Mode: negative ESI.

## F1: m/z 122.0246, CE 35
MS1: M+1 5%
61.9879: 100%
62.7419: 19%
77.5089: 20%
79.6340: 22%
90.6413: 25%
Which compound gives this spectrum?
Best ion formula, uncertain: C6H4NO2-. This scan alone may not settle the call. Much of the strong signal is not assigned to this ion. tR 756 s.

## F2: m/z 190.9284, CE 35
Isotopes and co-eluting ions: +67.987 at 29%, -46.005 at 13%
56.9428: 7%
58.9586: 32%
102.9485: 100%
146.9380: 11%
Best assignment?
Likely inorganic or metal-containing ion. (p = 0.80). tR 754 s.

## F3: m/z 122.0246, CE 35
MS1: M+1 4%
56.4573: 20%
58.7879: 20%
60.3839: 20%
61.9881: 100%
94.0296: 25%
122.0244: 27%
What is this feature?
Best ion formula, uncertain: C6H4NO2-. Much of the strong signal is not assigned to this ion. tR 751 s.

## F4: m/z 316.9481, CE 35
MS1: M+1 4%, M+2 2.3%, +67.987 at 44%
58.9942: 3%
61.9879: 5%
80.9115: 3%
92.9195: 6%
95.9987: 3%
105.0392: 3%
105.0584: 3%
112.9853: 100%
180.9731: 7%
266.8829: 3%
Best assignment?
Likely inorganic or metal-containing ion. (p = 0.80). tR 747 s.

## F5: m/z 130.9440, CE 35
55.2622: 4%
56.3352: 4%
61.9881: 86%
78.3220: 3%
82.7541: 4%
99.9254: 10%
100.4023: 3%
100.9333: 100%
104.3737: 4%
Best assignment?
Likely inorganic or metal-containing ion. (p = 0.80). tR 756 s.

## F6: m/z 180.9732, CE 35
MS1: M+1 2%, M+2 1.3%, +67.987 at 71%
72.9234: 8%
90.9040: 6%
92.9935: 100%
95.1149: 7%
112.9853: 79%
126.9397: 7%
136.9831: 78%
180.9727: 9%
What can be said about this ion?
Likely inorganic or metal-containing ion. (p = 0.80). tR 757 s.

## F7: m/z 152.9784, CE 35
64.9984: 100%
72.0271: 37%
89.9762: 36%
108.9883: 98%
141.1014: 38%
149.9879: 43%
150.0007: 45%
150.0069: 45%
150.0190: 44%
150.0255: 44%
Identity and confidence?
Likely inorganic or metal-containing ion. This scan alone may not settle the call. (p = 0.78). tR 762 s.

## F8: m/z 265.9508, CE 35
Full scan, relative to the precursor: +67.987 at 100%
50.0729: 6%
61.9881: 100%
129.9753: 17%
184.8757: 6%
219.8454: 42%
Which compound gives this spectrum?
Reads as salt cluster ion (C3H3NO9Na3-). (p = 0.97). tR 764 s.

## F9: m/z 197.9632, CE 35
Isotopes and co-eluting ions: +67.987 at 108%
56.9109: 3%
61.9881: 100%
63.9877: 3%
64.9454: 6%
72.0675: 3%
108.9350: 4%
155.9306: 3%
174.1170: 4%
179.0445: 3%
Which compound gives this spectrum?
Reads as salt cluster ion (C2H2NO7Na2-). This scan alone may not settle the call. (p = 0.95). tR 760 s.

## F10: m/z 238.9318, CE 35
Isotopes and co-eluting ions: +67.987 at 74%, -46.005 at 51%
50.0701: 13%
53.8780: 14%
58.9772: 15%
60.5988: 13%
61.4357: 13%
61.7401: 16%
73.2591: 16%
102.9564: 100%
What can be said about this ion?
Likely inorganic or metal-containing ion. This scan alone may not settle the call. (p = 0.78). tR 755 s.

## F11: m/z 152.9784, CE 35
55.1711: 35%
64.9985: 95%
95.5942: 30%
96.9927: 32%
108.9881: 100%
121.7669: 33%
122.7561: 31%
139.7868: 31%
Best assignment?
Likely inorganic or metal-containing ion. (p = 0.80). tR 751 s.

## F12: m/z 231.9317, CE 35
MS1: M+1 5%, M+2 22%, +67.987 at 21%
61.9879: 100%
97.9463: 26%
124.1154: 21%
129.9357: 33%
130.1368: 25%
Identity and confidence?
Likely inorganic or metal-containing ion. This scan alone may not settle the call. (p = 0.78). tR 763 s.

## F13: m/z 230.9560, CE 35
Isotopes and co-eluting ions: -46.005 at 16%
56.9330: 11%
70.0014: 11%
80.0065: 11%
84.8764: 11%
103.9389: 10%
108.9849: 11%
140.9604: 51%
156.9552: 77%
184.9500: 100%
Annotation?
Likely inorganic or metal-containing ion. This scan alone may not settle the call. (p = 0.78). tR 751 s.

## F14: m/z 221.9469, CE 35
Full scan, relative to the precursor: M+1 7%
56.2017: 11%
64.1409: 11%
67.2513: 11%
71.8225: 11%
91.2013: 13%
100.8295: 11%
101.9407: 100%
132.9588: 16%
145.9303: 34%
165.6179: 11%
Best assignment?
Likely inorganic or metal-containing ion. This scan alone may not settle the call. (p = 0.78). tR 746 s.

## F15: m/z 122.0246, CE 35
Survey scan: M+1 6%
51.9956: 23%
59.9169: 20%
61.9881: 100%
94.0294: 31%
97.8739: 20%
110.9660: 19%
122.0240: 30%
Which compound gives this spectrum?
Best ion formula, uncertain: C6H4NO2-. This scan alone may not settle the call. Much of the strong signal is not assigned to this ion. tR 761 s.

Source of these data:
Sample origin: Vibrio cholerae
Instrument: Thermo Fusion Orbitrap
Sample: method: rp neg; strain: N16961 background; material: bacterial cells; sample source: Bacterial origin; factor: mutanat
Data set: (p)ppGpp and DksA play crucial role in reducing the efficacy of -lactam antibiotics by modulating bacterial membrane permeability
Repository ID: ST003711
